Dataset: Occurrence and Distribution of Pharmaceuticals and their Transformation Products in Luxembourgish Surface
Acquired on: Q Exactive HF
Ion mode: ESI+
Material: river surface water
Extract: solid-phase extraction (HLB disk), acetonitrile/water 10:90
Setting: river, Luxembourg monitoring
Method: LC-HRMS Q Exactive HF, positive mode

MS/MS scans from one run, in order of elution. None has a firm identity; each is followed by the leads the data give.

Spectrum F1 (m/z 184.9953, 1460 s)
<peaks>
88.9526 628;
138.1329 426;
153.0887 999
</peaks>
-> Best ion formula, uncertain: C5H5N4S2+.

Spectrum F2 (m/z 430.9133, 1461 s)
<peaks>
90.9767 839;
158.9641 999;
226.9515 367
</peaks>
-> Likely inorganic or metal-containing ion.

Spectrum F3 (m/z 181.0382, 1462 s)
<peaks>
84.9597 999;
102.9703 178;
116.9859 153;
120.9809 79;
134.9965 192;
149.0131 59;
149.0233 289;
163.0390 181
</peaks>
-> Probably not a sample metabolite as such: calcium adduct ion, CaC4H13O5+.

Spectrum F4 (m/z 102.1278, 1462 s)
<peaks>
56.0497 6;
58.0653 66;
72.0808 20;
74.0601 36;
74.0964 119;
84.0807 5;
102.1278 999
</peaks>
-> Likely Triethylamine, CCN(CC)CC (C6H15N, [M+H]+). Likely class: Organonitrogen compounds.
Ranked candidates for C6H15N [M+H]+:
Triethylamine, CCN(CC)CC (0.76)
other (0.24)
Annotated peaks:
58.0653 C3H8N+
72.0808 C4H10N+
74.0964 C4H12N+
102.1278 C6H16N+ (precursor)

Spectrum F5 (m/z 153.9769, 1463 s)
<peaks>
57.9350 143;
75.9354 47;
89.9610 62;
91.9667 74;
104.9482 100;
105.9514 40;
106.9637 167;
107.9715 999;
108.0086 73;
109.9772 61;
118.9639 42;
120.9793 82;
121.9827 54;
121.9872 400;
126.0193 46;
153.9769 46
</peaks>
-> Likely inorganic or metal-containing ion.

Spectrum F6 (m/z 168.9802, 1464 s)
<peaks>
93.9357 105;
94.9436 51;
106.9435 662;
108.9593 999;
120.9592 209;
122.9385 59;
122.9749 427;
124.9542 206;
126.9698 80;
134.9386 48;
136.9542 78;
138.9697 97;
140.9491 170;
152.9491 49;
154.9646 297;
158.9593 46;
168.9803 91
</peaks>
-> Likely inorganic or metal-containing ion.

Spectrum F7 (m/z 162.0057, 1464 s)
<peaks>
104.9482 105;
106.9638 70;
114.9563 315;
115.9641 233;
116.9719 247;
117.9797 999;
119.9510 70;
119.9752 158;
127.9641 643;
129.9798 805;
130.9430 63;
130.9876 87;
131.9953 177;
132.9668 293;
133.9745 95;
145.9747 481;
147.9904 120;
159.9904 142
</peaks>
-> Likely inorganic or metal-containing ion.

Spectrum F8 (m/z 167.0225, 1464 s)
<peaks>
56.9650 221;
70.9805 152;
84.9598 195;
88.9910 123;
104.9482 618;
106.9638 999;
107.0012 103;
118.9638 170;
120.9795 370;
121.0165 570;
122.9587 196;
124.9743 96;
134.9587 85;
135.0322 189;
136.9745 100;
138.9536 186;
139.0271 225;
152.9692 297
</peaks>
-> Likely inorganic or metal-containing ion.

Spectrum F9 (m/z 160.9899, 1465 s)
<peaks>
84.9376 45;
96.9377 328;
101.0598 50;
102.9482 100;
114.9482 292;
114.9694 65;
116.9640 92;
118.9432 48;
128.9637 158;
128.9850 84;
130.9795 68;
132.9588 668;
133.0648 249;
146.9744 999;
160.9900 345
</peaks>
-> Likely inorganic or metal-containing ion.

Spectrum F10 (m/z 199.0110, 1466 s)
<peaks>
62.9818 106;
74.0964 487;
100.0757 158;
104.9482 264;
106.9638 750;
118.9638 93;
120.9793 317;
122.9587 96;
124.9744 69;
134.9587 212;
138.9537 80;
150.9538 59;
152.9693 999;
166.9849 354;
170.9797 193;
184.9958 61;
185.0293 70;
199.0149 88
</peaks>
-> Likely inorganic or metal-containing ion.

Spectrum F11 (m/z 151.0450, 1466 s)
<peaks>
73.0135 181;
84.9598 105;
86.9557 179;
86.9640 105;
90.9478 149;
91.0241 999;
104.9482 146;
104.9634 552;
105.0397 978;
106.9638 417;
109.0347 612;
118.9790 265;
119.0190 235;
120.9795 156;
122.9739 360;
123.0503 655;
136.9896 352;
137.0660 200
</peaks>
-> Mass differences fit CO to 123.0503, C2H2O to 109.0347, CH2O2 to 105.0397, C2H4O2 to 91.0241.

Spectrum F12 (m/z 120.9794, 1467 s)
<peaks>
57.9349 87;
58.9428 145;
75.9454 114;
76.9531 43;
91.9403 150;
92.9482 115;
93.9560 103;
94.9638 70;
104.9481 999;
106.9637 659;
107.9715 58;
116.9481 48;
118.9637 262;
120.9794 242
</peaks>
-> Likely inorganic or metal-containing ion.

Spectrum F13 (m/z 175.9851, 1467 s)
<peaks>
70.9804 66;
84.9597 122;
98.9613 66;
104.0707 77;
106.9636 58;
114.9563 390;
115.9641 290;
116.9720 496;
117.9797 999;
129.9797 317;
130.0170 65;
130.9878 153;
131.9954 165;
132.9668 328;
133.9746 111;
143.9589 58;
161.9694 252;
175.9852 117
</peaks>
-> Likely inorganic or metal-containing ion.

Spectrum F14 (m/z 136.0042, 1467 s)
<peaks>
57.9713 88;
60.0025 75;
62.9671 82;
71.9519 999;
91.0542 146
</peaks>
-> Likely inorganic or metal-containing ion.

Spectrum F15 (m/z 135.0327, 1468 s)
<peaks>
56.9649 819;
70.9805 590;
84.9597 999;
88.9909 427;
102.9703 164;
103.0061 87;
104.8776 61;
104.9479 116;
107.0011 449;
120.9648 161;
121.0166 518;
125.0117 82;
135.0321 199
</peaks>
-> Probably not a sample metabolite as such: calcium adduct ion, CaC3H11O3+.

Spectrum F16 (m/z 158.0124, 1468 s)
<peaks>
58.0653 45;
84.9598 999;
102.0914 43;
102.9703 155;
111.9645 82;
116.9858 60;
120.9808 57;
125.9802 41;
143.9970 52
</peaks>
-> Likely inorganic or metal-containing ion. A better scan would help confirm this.

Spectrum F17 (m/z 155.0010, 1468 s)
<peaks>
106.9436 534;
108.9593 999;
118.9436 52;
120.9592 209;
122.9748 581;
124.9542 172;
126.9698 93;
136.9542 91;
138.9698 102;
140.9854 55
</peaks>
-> Mass differences fit CH4O to 122.9748, C2H6O to 108.9593.

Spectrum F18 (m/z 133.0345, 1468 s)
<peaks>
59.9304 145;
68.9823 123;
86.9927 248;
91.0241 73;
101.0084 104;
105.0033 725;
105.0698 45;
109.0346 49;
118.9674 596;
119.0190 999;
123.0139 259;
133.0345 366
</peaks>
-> Probably not a sample metabolite as such: magnesium adduct ion, MgC3H9O4+.

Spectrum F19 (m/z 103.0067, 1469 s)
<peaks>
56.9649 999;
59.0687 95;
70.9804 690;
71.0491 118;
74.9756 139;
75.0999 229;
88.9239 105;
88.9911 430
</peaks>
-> Probably not a sample metabolite as such: calcium adduct ion, CaC2H7O2+.

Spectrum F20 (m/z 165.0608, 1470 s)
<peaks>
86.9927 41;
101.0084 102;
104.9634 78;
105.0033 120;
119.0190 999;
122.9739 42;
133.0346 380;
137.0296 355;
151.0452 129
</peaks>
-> Probably not a sample metabolite as such: magnesium adduct ion, MgC4H13O5+.

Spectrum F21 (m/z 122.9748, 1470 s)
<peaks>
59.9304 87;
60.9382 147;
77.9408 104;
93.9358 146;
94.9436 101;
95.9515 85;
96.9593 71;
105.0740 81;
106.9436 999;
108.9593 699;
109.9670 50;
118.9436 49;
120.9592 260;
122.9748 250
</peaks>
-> Likely inorganic or metal-containing ion.

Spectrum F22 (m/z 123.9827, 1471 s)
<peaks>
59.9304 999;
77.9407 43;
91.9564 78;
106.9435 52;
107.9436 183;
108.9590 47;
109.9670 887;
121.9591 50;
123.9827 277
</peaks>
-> Likely inorganic or metal-containing ion.

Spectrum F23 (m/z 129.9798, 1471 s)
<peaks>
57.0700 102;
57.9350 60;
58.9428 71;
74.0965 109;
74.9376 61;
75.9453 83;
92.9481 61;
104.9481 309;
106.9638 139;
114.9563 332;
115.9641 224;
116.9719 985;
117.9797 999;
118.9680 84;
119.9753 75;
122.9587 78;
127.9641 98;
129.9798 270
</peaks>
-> Likely inorganic or metal-containing ion.

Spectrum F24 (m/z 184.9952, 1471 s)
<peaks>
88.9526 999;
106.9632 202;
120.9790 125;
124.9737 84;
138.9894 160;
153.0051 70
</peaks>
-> Likely inorganic or metal-containing ion.

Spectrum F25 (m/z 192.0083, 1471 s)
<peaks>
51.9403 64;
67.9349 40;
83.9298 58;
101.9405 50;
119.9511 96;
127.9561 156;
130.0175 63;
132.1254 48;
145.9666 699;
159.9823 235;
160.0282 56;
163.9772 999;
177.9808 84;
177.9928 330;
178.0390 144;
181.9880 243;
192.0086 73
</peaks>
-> Likely inorganic or metal-containing ion.
